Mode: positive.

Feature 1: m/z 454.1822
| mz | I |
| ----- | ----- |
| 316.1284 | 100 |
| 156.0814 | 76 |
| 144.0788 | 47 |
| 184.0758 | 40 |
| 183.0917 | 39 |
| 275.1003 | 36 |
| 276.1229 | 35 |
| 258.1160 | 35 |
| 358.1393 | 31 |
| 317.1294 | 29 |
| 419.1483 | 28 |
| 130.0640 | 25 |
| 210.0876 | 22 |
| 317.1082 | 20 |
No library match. Formula: undetermined. Retention time: 5.5 min.

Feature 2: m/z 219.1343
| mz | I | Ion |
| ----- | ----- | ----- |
| 60.0443 | 100 | C2H6NO+ |
| 86.0963 | 61 | C5H12N+ |
| 132.1019 | 31 | C6H14NO2+ |
| 173.1295 | 22 |  |
| 174.0578 | 19 |  |
| 70.0649 | 15 | C4H8N+ |
| 116.0689 | 11 |  |
| 128.1046 | 11 |  |
| 142.0691 | 10 |  |
| 87.0539 | 9 |  |
| 61.0454 | 8 |  |
| 175.0864 | 7 |  |
| 98.0567 | 7 |  |
| 136.0729 | 7 |  |
[M+H]+ of C9H18N2O4; probably Serylleucine, CC(C)CC(NC(=O)C(N)CO)C(=O)O or a near isomer. This scan alone may not settle the call. Estimated probability 0.71. Retention time: 5.5 min.
Ranked candidates for C9H18N2O4 [M+H]+: Serylleucine, CC(C)CC(NC(=O)C(N)CO)C(=O)O 47% | other 53%

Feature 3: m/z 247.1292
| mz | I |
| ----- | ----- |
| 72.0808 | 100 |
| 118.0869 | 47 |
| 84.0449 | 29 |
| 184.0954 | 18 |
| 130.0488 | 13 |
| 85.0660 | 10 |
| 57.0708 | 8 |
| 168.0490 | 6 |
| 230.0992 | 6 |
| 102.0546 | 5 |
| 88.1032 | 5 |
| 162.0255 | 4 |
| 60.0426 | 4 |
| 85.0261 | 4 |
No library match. Formula: undetermined. Mass differences fit C5H7NO3 to 118.0869. Small ions: 102.0546 C4H8NO2+, 84.0449 C4H6NO+, 72.0808 C4H10N+. Commonly read as 84.0449 (glutamate or glutamine fragment), though other structures fit. Retention time: 5.5 min.

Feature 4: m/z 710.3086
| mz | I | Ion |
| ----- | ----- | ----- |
| 116.0708 | 100 | C5H10NO2+ |
| 204.0864 | 99 | C8H14NO5+ |
| 304.1516 | 52 |  |
| 186.0766 | 37 |  |
| 205.0898 | 17 |  |
| 189.0866 | 17 | C7H13N2O4+ |
| 306.1635 | 16 |  |
| 126.0549 | 13 | C6H8NO2+ |
| 144.0656 | 12 | C6H10NO3+ |
| 286.1392 | 10 | C12H20N3O5+ |
| 305.1546 | 10 |  |
| 507.2286 | 10 |  |
| 117.0744 | 9 |  |
| 138.0560 | 9 |  |
Ion C28H48N5O16+, likely [M+H]+ of C28H47N5O16; structure open. Estimated probability 0.82. Retention time: 5.5 min.

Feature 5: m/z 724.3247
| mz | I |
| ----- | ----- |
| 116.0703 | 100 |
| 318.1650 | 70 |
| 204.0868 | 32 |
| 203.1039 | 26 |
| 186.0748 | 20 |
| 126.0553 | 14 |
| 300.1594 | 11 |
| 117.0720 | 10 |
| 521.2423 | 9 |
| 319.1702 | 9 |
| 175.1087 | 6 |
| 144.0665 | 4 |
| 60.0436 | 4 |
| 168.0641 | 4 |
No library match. Formula: undetermined. Small ions: 126.0553 C6H8NO2+, 116.0703 C5H10NO2+. Retention time: 5.5 min.

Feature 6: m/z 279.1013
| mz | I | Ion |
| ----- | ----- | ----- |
| 104.0534 | 100 | C4H10NS+ |
| 120.0803 | 84 | C8H10N+ |
| 150.0582 | 83 | C5H12NO2S+ |
| 84.0439 | 57 | C4H6NO+ |
| 133.0299 | 52 |  |
| 56.0494 | 45 | C3H6N+ |
| 130.0493 | 34 | C5H8NO3+ |
| 168.0630 | 13 |  |
| 102.0559 | 11 |  |
| 216.0670 | 9 |  |
| 151.0581 | 9 | C9H11S+ |
| 208.0565 | 8 |  |
| 170.0590 | 8 |  |
| 152.0566 | 8 |  |
[M+H]+ of C10H18N2O5S; probably gamma-Glutamylmethionine, CSCCC(NC(=O)CCC(N)C(=O)O)C(=O)O or a near isomer. Class: Carboxylic acids and derivatives. Estimated probability 0.88. Retention time: 5.6 min.
Ranked candidates for C10H18N2O5S [M+H]+: gamma-Glutamylmethionine, CSCCC(NC(=O)CCC(N)C(=O)O)C(=O)O 47% | other 53%

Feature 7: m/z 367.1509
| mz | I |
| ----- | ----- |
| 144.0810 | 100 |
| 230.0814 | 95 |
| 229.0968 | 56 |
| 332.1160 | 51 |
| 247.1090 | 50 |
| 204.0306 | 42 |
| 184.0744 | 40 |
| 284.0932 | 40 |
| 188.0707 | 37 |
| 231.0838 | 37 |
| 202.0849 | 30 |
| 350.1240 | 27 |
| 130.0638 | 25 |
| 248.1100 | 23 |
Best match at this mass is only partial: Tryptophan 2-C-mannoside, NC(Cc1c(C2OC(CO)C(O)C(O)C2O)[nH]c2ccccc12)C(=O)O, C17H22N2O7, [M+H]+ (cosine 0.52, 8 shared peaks). Formula: undetermined. Mass differences fit NH3 to 350.1240. Small ions: 144.0810 C10H10N+. Retention time: 5.7 min.

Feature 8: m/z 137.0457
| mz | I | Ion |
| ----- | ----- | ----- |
| 137.0449 | 100 | C5H5N4O+ (precursor) |
| 119.0360 | 10 | C5H3N4+ |
| 110.0347 | 10 | C4H4N3O+ |
| 120.0374 | 4 |  |
[M+H]+ of C5H4N4O; best candidate, uncertain: Allopurinol, Oc1ncnc2n[nH]cc12. This scan alone may not settle the call. Estimated probability 0.54. Retention time: 5.8 min.
Ranked candidates for C5H4N4O [M+H]+: Allopurinol, Oc1ncnc2n[nH]cc12 54% | 3H-pyrazolo[4,3-d]pyrimidin-7-ol, Oc1ncnc2c1N=NC2 4% | other 42%

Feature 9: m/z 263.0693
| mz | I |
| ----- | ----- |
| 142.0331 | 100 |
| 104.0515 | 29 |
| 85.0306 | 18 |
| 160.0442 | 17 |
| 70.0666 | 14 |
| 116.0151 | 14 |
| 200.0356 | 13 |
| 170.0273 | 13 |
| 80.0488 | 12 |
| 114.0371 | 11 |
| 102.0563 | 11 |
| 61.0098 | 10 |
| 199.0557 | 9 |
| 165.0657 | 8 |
Tentative composition C9H15N2O5S+. This scan alone may not settle the call. Retention time: 5.9 min.

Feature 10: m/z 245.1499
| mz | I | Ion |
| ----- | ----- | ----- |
| 132.0647 | 100 | C5H10NO3+ |
| 86.0964 | 86 | C5H12N+ |
| 146.1169 | 36 | C7H16NO2+ |
| 106.0862 | 25 | C4H12NO2+ |
| 86.0599 | 23 | C4H8NO+ |
| 71.0693 | 15 |  |
| 229.0895 | 12 |  |
| 70.0623 | 11 |  |
| 133.0671 | 9 |  |
| 215.9764 | 9 |  |
| 115.0340 | 8 |  |
| 170.0641 | 8 |  |
| 84.0801 | 7 | C5H10N+ |
| 153.0658 | 7 |  |
Ion C11H21N2O4+, likely [M+H]+ of C11H20N2O4; structure open. Estimated probability 0.87. Retention time: 6.0 min.
Ranked candidates for C11H20N2O4 [M+H]+: CC(C)CC(N)C(=O)N1CC(O)CC1C(=O)O 30% | isoleucyl-hydroxyproline, CCC(C)C(N)C(=O)N1CC(O)CC1C(=O)O 30% | CC(C)(C)C(N)C(=O)N1CC(O)CC1C(=O)O 3% | other 37%

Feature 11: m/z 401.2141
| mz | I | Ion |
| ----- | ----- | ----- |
| 401.2148 | 100 | C16H29N6O6+ (precursor) |
| 304.1606 | 25 | C11H22N5O5+ |
| 116.0706 | 22 | C5H10NO2+ |
| 70.0641 | 21 | C4H8N+ |
| 255.1450 | 19 | C11H19N4O3+ |
| 112.0863 | 19 | C5H10N3+ |
| 130.0494 | 15 | C5H8NO3+ |
| 286.1501 | 13 | C11H20N5O4+ |
| 129.1019 | 8 | C6H13N2O+ |
| 226.1145 | 8 | C5H16N5O5+ |
| 102.0523 | 7 |  |
| 115.0876 | 6 |  |
| 113.0667 | 6 |  |
| 130.0950 | 5 |  |
Tentative composition C16H29N6O6+. Estimated probability 0.54. Retention time: 6.0 min.
Ranked candidates for C16H28N6O6 [M+H]+: Glu-Arg-Pro, NC(N)=NCCCC(NC(=O)C(N)CCC(=O)O)C(=O)N1CCCC1C(=O)O 20% | Glu-Pro-Arg, NC(N)=NCCCC(NC(=O)C1CCCN1C(=O)C(N)CCC(=O)O)C(=O)O 7% | Arg-Glu-Pro, NC(N)=NCCCC(N)C(=O)NC(CCC(=O)O)C(=O)N1CCCC1C(=O)O 7% | other 66%

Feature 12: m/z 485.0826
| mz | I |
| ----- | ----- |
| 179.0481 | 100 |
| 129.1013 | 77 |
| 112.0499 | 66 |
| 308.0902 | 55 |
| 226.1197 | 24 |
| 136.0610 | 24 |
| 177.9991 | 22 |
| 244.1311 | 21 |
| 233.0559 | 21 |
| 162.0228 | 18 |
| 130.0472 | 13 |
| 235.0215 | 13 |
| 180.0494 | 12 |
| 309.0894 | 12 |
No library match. Formula: undetermined. Small ions: 112.0499 C4H6N3O+. Retention time: 6.0 min.

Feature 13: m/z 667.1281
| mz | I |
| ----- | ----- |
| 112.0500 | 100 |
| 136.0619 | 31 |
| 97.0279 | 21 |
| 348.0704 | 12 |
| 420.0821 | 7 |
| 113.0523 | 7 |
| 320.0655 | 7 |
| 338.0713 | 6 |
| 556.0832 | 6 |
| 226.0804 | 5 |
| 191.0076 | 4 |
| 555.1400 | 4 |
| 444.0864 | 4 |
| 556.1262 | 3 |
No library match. Formula: undetermined. Small ions: 136.0619 C5H6N5+, 112.0500 C4H6N3O+. Commonly read as 136.0619 (protonated adenine), though other structures fit. Retention time: 6.1 min.

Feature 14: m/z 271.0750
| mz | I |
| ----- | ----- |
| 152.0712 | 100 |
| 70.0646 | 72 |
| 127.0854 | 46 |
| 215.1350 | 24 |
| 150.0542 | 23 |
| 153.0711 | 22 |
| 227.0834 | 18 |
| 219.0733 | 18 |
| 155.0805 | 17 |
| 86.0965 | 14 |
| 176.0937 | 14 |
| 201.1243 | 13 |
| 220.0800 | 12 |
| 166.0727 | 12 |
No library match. Formula: undetermined. Mass differences fit CO2 to 227.0834. Small ions: 86.0965 C5H12N+, 70.0646 C4H8N+. Commonly read as 70.0646 (proline immonium), though other structures fit. Retention time: 6.1 min.

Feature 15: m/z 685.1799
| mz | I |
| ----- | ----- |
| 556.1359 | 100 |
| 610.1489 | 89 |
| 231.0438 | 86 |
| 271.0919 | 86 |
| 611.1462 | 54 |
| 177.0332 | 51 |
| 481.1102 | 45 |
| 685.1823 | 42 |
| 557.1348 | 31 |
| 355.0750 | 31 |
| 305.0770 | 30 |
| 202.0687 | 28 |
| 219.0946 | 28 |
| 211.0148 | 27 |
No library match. Formula: undetermined. Mass differences fit C5H7NO3 to 556.1359. Retention time: 6.3 min.

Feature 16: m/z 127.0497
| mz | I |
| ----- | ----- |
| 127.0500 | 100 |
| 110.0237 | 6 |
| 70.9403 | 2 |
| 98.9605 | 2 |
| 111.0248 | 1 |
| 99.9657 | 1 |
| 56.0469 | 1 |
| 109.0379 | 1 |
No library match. Formula: undetermined. Mass differences fit NH3 to 110.0237, H2O to 109.0379. Small ions: 110.0237 C5H4NO2+. Retention time: 6.3 min.

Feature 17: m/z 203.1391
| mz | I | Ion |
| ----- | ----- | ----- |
| 86.0957 | 100 | C5H12N+ |
| 144.0630 | 29 |  |
| 60.0440 | 20 | C2H6NO+ |
| 132.1014 | 18 | C6H14NO2+ |
| 84.0445 | 16 | C4H6NO+ |
| 98.0582 | 14 |  |
| 87.0962 | 13 |  |
| 108.0423 | 13 |  |
| 97.0269 | 12 |  |
| 129.1376 | 11 | C7H17N2+ |
| 126.0542 | 11 | C6H8NO2+ |
| 138.0545 | 11 |  |
| 115.0227 | 9 |  |
| 158.1140 | 9 |  |
Ion C9H19N2O3+, likely [M+H]+ of C9H18N2O3; structure open. Estimated probability 0.79. Retention time: 6.3 min.

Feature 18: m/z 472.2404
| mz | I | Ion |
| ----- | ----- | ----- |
| 129.1022 | 100 | C6H13N2O+ |
| 226.1187 | 25 | C10H16N3O3+ |
| 244.1311 | 23 |  |
| 472.2426 | 12 | C20H34N5O8+ (precursor) |
| 84.0800 | 9 | C5H10N+ |
| 130.1046 | 8 |  |
| 227.1047 | 8 |  |
| 209.0955 | 6 | C15H13O+ |
| 375.1832 | 5 |  |
| 227.1193 | 5 |  |
| 245.1331 | 5 |  |
| 152.0571 | 4 | C5H6N5O+ |
| 339.1670 | 4 | C15H23N4O5+ |
| 82.0624 | 4 |  |
[M+H]+ of C20H33N5O8; a weak lead is CC(=O)NC(C)C(=O)NC(CC(=O)O)C(=O)NC(CCCCN)C(=O)N1CCCC1C(=O)O or something close to it. Estimated probability 0.52. Retention time: 6.4 min.
Ranked candidates for C20H33N5O8 [M+H]+: CC(=O)NC(C)C(=O)NC(CC(=O)O)C(=O)NC(CCCCN)C(=O)N1CCCC1C(=O)O 52% | other 48%

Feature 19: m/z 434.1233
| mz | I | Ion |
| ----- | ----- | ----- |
| 179.0484 | 100 |  |
| 76.0221 | 36 | C2H6NS+ |
| 162.0216 | 36 | C5H8NO3S+ |
| 127.0383 | 28 | C6H7O3+ |
| 136.0615 | 23 |  |
| 233.0610 | 23 | C4H13N2O9+ |
| 70.0649 | 16 | C4H8N+ |
| 163.0247 | 11 |  |
| 180.0530 | 10 |  |
| 308.0871 | 10 | C13H14N3O6+ |
| 290.0851 | 10 | C15H16NO3S+ |
| 152.0574 | 9 |  |
| 129.1018 | 8 | C6H13N2O+ |
| 114.0545 | 7 | C5H8NO2+ |
Ion C16H24N3O9S+, likely [M+H]+ of C16H23N3O9S; structure open. This scan alone may not settle the call. Estimated probability 0.80. Retention time: 6.4 min.

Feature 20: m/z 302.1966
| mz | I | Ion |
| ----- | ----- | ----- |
| 202.1080 | 100 | C9H16NO4+ |
| 302.1955 | 68 | C15H28NO5+ (precursor) |
| 162.0762 | 37 | C6H12NO4+ |
| 70.0648 | 18 | C4H8N+ |
| 123.1171 | 9 | C9H15+ |
| 102.0919 | 9 | C5H12NO+ |
| 203.1122 | 8 |  |
| 163.0797 | 7 |  |
| 129.0997 | 7 |  |
| 173.0911 | 6 |  |
| 86.0987 | 5 |  |
| 246.1333 | 4 | C11H20NO5+ |
| 56.0498 | 4 |  |
| 81.0676 | 4 |  |
[M+H]+ of C15H27NO5; best candidate, uncertain: CC1(C)CC(O)CC(C)(C)N1CCOC(=O)CCC(=O)O. Estimated probability 0.69. Retention time: 6.5 min.
Ranked candidates for C15H27NO5 [M+H]+: CC1(C)CC(O)CC(C)(C)N1CCOC(=O)CCC(=O)O 69% | other 31%

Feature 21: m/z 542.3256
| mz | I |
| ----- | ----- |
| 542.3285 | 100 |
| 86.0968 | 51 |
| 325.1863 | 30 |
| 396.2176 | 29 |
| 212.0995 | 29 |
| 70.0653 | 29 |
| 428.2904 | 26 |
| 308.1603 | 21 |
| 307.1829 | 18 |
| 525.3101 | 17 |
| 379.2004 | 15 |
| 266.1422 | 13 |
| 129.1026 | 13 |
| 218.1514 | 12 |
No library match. Formula: undetermined. Small ions: 129.1026 C6H13N2O+, 86.0968 C5H12N+, 70.0653 C4H8N+. Commonly read as 86.0968 (leucine or isoleucine immonium), 70.0653 (proline immonium), though other structures fit. Retention time: 6.6 min.

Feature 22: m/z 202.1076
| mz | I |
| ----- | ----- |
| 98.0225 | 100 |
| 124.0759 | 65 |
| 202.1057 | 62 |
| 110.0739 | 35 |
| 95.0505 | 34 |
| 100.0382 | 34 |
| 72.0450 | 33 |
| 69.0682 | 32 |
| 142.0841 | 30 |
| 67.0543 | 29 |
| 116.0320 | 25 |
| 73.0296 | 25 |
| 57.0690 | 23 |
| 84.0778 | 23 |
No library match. Formula: undetermined. Small ions: 124.0759 C7H10NO+, 72.0450 C3H6NO+, 67.0543 C5H7+. Retention time: 6.6 min.

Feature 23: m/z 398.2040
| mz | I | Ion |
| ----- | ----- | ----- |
| 156.0771 | 100 | C6H10N3O2+ |
| 110.0706 | 45 | C5H8N3+ |
| 86.0967 | 35 | C5H12N+ |
| 70.0648 | 8 | C4H8N+ |
| 269.1602 | 7 | C12H21N4O3+ |
| 398.2005 | 6 | C17H28N5O6+ (precursor) |
| 268.0765 | 6 |  |
| 84.0833 | 6 |  |
| 235.1226 | 5 | C16H15N2+ |
| 283.1784 | 4 |  |
| 56.0487 | 4 | C3H6N+ |
| 157.0781 | 4 |  |
| 203.0984 | 4 |  |
| 380.1950 | 4 |  |
[M+H]+ of C17H27N5O6; a weak lead is CC(C)CC(NC(=O)C(N)CCC(=O)O)C(=O)NC(Cc1cnc[nH]1)C(=O)O or something close to it. Estimated probability 0.51. Retention time: 6.6 min.

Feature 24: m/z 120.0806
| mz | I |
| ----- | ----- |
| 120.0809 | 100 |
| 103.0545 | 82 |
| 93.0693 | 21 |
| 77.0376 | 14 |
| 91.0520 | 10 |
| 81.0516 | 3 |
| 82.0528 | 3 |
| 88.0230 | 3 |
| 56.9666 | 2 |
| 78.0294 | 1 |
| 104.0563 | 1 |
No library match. Tentative formulas, best first: C8H10N+ 0.85. If C8H10N+: fragments: 103.0545 C8H7+, 93.0693 C7H9+, 77.0376 C6H5+. Mass differences fit NH3 to 103.0545, HCN to 93.0693. Retention time: 6.6 min.

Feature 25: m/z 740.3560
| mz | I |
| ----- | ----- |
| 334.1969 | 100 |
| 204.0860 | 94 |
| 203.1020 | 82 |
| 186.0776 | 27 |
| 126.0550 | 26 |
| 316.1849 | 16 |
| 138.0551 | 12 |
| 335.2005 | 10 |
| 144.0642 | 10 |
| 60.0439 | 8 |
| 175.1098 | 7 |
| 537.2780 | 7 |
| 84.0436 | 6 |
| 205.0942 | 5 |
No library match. Formula: undetermined. Small ions: 138.0551 C7H8NO2+, 126.0550 C6H8NO2+, 84.0436 C4H6NO+, 60.0439 C2H6NO+. Retention time: 6.6 min.

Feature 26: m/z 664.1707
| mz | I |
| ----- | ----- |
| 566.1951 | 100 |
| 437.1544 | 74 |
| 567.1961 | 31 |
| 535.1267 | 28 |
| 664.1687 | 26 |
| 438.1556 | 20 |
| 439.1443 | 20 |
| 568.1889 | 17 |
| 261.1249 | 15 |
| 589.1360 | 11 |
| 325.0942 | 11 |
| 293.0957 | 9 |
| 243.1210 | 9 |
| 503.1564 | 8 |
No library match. Formula: undetermined. Mass differences fit C2H5NO2 to 589.1360, C5H7NO3 to 535.1267. Retention time: 6.8 min.

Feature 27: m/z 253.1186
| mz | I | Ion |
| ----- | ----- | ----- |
| 148.1125 | 100 | C10H14N+ |
| 84.0809 | 56 | C5H10N+ |
| 149.1145 | 33 |  |
| 96.0806 | 15 | C6H10N+ |
| 82.0654 | 15 | C5H8N+ |
| 98.0973 | 13 | C6H12N+ |
| 70.0648 | 12 | C4H8N+ |
| 136.1131 | 11 |  |
| 146.0978 | 11 |  |
| 85.0839 | 9 |  |
| 123.0995 | 7 |  |
| 137.0721 | 6 |  |
| 126.0487 | 5 |  |
| 131.0842 | 5 |  |
Tentative composition C12H17N2O4+. The call may need more than this one scan. Estimated probability 0.59. Retention time: 6.8 min.

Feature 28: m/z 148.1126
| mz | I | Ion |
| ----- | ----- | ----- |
| 148.1120 | 100 | C10H14N+ (precursor) |
| 94.0646 | 17 | C6H8N+ |
| 133.0891 | 8 | C9H11N+• |
| 146.0972 | 5 |  |
| 120.0803 | 5 | C8H10N+ |
| 119.0839 | 5 |  |
| 106.0644 | 4 | C7H8N+ |
| 92.0508 | 4 |  |
| 131.0877 | 4 |  |
| 67.0548 | 4 | C5H7+ |
| 55.0548 | 4 | C4H7+ |
| 80.0502 | 3 | C5H6N+ |
| 107.0689 | 3 |  |
| 132.0814 | 3 | C9H10N+ |
Ion C10H14N+, likely [M+H]+ of C10H13N; structure open. Estimated probability 0.74. Retention time: 6.9 min.
Ranked candidates for C10H13N [M+H]+: 2-Methyltetrahydroquinoline, CC1CCc2ccccc2N1 6% | Actinidine, Cc1cncc2c1CCC2C 6% | other 88%

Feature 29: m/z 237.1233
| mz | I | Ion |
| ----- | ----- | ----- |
| 148.1116 | 100 | C10H14N+ |
| 175.1230 | 47 | C11H15N2+ |
| 158.0991 | 31 |  |
| 84.0803 | 28 | C5H10N+ |
| 149.1140 | 15 |  |
| 56.0495 | 13 | C3H6N+ |
| 159.1012 | 11 |  |
| 156.0814 | 11 | C11H10N+ |
| 144.0730 | 11 |  |
| 83.0855 | 10 | C6H11+ |
| 94.0645 | 10 | C6H8N+ |
| 163.1246 | 10 |  |
| 164.1250 | 9 |  |
| 86.0930 | 9 |  |
Tentative composition C12H17N2O3+. Estimated probability 0.54. Retention time: 7.0 min.

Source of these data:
Acquired on: 6545 Q-TOF LC/MS
Run type: pooled QC
Dataset: Metabolomics Workbench ST001610 - GNPS Control (DMSO 0.1%; v/v) and 10 uM DRB18 treated A549 lung cancer cells in vitro for 48 hours
Repository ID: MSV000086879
